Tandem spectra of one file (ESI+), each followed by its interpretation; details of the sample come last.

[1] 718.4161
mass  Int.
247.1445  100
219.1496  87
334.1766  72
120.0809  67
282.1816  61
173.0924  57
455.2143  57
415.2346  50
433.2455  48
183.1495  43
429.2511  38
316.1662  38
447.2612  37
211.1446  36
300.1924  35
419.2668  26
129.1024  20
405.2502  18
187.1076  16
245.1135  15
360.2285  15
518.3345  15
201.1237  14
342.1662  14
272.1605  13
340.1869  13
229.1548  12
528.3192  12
Best ion formula, uncertain: C40H56N5O7+. Elutes at 3.4 min.

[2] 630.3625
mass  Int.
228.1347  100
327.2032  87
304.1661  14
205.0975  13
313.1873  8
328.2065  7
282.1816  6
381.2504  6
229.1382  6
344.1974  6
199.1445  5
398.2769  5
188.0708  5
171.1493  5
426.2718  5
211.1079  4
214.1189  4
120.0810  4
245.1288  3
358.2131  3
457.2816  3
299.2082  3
Best ion formula, uncertain: C31H48N7O7+. Elutes at 3.6 min.

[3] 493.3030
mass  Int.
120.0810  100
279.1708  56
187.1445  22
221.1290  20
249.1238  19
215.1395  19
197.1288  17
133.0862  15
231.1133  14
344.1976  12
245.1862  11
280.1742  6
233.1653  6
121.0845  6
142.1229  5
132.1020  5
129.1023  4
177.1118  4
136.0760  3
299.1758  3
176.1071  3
Assigned ions: 279.1708 C15H23N2O3+, 221.1290 C12H17N2O2+, 187.1445 C9H19N2O2+. Best ion formula, uncertain: C25H41N4O6+. Elutes at 3.6 min.

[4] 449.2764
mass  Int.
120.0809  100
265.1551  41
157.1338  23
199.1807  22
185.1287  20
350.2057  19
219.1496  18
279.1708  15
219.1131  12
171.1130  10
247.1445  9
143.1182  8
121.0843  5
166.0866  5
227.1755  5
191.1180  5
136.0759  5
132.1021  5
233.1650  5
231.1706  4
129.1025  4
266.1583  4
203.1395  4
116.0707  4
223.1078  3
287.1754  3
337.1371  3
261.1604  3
Best ion formula, uncertain: C23H37N4O5+. Elutes at 3.3 min.
Chance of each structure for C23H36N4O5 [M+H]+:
CC(C)CC(NC(=O)C(Cc1ccccc1)NC(=O)C(C)NC(=O)C(N)C(C)C)C(=O)O: 0.05
CCC(N)C(=O)NC(C(=O)NC(Cc1ccccc1)C(=O)NC(C(=O)O)C(C)C)C(C)C (in silico): 0.05
something else: 0.90

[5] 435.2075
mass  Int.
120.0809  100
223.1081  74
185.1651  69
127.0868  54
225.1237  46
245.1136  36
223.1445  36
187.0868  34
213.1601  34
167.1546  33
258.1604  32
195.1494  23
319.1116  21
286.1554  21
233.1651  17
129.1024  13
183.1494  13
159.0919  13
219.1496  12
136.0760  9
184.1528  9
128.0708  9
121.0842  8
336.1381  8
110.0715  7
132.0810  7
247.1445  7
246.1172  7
Low-mass fragments fit 167.1546 C10H19N2+, 159.0919 C10H11N2+, 127.0868 C6H11N2O+. Elutes at 2.9 min.

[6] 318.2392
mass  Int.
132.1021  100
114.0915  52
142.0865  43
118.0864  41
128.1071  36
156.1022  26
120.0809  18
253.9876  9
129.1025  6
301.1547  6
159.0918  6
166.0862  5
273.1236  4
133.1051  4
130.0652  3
Likely formula C15H28N2O4 ([M+NH4]+, ion C15H32N3O4+). This scan alone may not settle the call. Elutes at 3.0 min.

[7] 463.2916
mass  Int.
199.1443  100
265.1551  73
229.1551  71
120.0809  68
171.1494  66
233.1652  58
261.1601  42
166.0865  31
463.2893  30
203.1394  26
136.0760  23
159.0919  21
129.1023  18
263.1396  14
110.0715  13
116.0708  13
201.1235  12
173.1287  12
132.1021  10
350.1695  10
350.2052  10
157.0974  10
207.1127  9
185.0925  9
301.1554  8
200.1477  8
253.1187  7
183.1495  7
Best ion formula, uncertain: C24H39N4O5+. Elutes at 3.2 min.

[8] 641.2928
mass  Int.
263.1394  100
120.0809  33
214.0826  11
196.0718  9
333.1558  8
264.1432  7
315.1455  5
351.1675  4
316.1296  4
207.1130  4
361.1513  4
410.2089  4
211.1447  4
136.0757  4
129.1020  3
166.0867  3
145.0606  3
Unassigned. Elutes at 3.5 min.

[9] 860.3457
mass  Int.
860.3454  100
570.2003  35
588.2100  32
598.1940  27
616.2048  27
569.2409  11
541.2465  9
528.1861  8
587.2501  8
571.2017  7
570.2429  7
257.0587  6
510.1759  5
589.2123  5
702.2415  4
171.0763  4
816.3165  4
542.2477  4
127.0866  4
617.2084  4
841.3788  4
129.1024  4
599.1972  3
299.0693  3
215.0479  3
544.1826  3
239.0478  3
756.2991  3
Low-mass fragments fit 171.0763 C7H11N2O3+, 127.0866 C6H11N2O+. Elutes at 2.5 min.

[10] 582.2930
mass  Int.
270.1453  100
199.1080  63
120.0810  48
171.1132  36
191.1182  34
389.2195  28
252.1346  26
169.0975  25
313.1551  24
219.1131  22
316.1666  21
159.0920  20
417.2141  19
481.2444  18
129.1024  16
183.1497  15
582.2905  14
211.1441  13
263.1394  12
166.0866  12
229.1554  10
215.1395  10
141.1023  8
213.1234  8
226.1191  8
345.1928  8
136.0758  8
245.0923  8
Best ion formula, uncertain: C30H40N5O7+. Elutes at 3.5 min.

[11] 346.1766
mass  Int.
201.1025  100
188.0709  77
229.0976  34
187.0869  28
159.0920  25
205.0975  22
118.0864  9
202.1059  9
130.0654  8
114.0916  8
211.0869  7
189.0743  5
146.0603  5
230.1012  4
Main product ions: 201.1025 C12H13N2O+, 188.0709 C11H10NO2+. Likely formula C18H23N3O4 ([M+H]+, ion C18H24N3O4+). Elutes at 3.6 min.
Chance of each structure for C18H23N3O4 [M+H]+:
CC(=O)NC(Cc1c[nH]c2ccccc12)C(=O)NC(C(=O)O)C(C)C: 0.11
something else: 0.89

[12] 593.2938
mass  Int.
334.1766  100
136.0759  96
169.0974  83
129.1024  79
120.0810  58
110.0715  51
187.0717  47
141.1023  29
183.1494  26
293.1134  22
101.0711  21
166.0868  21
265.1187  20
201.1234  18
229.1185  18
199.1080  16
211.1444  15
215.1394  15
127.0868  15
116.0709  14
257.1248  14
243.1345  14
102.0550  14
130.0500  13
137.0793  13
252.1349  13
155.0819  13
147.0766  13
Best ion formula, uncertain: C27H41N6O9+. This scan alone may not settle the call. Elutes at 2.5 min.
Chance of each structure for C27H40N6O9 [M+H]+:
CC(C)CC(NC(=O)C(Cc1ccccc1)NC(=O)C(CCC(N)=O)NC(=O)C(C)N)C(=O)NC(CC(=O)O)C(=O)O (in silico): 0.07
CCC(C)C(NC(=O)C(N)Cc1ccccc1)C(=O)NC(CCC(N)=O)C(=O)NC(C)C(=O)NC(CC(=O)O)C(=O)O (in silico): 0.05
something else: 0.88

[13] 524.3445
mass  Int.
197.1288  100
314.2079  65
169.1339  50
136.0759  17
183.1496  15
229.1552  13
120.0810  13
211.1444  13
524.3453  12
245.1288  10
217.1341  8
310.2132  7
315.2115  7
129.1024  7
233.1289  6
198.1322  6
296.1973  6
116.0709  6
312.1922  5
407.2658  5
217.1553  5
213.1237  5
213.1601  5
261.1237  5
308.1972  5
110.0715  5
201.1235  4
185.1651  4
Tentatively CC(C)CC(NC(=O)C(N)C(C)C)C(=O)N1CCCC1C(=O)NC(C(=O)N1CCCC1C(=O)O)C(C)C or a related isomer (C26H45N5O6, [M+H]+). This scan alone may not settle the call. Elutes at 3.0 min.
Chance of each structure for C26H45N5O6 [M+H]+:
CC(C)CC(NC(=O)C(N)C(C)C)C(=O)N1CCCC1C(=O)NC(C(=O)N1CCCC1C(=O)O)C(C)C: 0.36
CCC(C)C(NC(=O)C(N)C(C)C)C(=O)N1CCCC1C(=O)NC(C(=O)N1CCCC1C(=O)O)C(C)C (in silico): 0.04
something else: 0.60

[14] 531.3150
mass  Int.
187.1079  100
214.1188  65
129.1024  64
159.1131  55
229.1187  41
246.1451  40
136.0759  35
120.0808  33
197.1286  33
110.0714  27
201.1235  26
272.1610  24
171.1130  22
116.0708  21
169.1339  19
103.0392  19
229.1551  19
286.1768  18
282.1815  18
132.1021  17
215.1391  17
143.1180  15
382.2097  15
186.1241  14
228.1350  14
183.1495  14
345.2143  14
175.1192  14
Low-mass fragments fit 171.1130 C8H15N2O2+, 159.1131 C7H15N2O2+, 110.0714 C5H8N3+. Ranked ion formulas (unconfirmed): C23H43N6O8+ 0.14. Elutes at 2.7 min.

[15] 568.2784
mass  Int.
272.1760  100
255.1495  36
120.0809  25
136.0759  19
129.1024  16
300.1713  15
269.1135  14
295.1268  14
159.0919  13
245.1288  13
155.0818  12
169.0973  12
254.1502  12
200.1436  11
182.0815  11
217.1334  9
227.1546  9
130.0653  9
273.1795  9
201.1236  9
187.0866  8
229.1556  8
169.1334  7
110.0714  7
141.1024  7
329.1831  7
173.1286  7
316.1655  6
Low-mass fragments fit 169.0973 C8H13N2O2+, 159.0919 C10H11N2+, 155.0818 C7H11N2O2+. Elutes at 3.1 min.

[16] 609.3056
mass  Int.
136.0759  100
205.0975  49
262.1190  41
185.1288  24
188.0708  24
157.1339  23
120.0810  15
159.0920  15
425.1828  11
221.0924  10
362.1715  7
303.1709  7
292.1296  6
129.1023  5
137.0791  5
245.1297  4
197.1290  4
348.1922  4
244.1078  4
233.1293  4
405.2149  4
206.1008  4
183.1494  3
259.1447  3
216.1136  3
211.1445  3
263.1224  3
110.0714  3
Low-mass fragments fit 159.0920 C10H11N2+, 157.1339 C8H17N2O+. Elutes at 3.5 min.

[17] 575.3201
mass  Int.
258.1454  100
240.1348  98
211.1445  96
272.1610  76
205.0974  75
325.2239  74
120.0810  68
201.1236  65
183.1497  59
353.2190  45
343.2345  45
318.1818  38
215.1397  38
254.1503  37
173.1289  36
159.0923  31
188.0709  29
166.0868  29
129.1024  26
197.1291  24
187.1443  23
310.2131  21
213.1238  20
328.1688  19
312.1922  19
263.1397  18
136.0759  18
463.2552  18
Best ion formula, uncertain: C28H43N6O7+. Elutes at 3.4 min.

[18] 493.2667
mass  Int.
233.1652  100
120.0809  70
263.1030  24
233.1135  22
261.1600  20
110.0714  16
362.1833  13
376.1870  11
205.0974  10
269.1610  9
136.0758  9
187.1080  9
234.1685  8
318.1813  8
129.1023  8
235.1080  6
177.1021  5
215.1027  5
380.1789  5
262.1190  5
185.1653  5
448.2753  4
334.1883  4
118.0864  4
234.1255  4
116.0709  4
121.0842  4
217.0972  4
Likely formula C24H36N4O7 ([M+H]+, ion C24H37N4O7+). Elutes at 3.1 min.

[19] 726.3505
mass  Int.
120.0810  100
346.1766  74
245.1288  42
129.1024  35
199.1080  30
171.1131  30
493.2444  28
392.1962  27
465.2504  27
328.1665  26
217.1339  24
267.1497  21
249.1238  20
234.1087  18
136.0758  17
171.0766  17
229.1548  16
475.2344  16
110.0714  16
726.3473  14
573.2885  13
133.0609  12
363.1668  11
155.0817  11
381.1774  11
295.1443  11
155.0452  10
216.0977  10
Low-mass fragments fit 171.1131 C8H15N2O2+, 171.0766 C7H11N2O3+, 110.0714 C5H8N3+. Elutes at 3.0 min.

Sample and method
Source: Rhodococcus sp. OK270
MS platform: Q Exactive
Preparation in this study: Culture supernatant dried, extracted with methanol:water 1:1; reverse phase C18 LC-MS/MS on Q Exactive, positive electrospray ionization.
Medium: R2A
Strain: Rhodococcus sp. OK270
Method: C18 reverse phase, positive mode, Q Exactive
Material: culture supernatant
Extract: methanol-water (1:1)
Project: Populus trees 153 microbial isolates
